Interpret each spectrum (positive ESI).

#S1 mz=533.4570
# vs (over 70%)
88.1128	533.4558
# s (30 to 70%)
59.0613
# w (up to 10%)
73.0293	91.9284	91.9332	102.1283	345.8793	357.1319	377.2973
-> The ion is C32H62NaO4+. This ion alone may not settle the call. Much of the strong signal is not assigned to this ion. Elutes at 8.1 min.

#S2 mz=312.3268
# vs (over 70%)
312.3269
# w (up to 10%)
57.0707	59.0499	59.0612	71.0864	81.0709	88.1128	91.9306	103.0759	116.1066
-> Best ion formula, uncertain: C20H42NO+. Elutes at 8.1 min.

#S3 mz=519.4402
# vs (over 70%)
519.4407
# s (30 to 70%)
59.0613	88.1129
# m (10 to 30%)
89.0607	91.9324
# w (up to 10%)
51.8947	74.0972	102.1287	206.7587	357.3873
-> The ion is C31H60NaO4+. This ion alone may not settle the call. Elutes at 8.1 min.

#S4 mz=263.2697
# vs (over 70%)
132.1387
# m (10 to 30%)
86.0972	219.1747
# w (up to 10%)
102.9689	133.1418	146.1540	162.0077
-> Best ion formula, uncertain: C14H35N2O2+. (p = 0.78). Elutes at 8.1 min.
Assigned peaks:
  86.0972 C5H12N+
  132.1387 C7H18NO+

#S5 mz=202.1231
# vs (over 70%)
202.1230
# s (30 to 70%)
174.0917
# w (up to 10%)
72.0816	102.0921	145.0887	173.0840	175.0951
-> [M+H]+ of C13H15NO; best candidate, uncertain: 6-ethoxy-2,4-dimethylquinoline, CCOc1ccc2nc(C)cc(C)c2c1. (p = 0.66). Elutes at 8.1 min.
Assigned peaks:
  174.0917 C11H12NO+
  202.1230 C13H16NO+ (precursor)
Possible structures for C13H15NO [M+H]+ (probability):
  6-ethoxy-2,4-dimethylquinoline, CCOc1ccc2nc(C)cc(C)c2c1: 0.66
  something else: 0.34

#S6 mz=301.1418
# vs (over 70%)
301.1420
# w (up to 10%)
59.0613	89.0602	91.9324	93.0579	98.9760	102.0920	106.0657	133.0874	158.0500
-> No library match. Formula: undetermined. By mass alone: 106.0657 C7H8N+, 89.0602 C4H9O2+, 59.0613 C2H7N2+. Possible markers: 89.0602 (polyethylene glycol unit). Elutes at 8.1 min.

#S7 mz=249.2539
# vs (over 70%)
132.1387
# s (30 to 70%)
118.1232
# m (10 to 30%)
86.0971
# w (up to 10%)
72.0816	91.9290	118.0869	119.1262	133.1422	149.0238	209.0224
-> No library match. Formula: undetermined. By mass alone: 132.1387 C7H18NO+, 118.1232 C6H16NO+. Elutes at 8.1 min.

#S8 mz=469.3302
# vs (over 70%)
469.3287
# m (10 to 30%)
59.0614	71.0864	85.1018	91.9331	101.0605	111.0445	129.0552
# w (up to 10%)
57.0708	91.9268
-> Best ion formula, uncertain: C28H46NaO4+. This ion alone may not settle the call. (p = 0.63). Elutes at 8.1 min.
Assigned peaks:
  57.0708 C4H9+
  71.0864 C5H11+
  85.1018 C6H13+
  101.0605 C5H9O2+
  111.0445 C6H7O2+
  129.0552 C6H9O3+
  469.3287 C28H46NaO4+ (precursor)

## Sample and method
Species: Homo sapiens
Acquired on: Q-Exactive
Preparation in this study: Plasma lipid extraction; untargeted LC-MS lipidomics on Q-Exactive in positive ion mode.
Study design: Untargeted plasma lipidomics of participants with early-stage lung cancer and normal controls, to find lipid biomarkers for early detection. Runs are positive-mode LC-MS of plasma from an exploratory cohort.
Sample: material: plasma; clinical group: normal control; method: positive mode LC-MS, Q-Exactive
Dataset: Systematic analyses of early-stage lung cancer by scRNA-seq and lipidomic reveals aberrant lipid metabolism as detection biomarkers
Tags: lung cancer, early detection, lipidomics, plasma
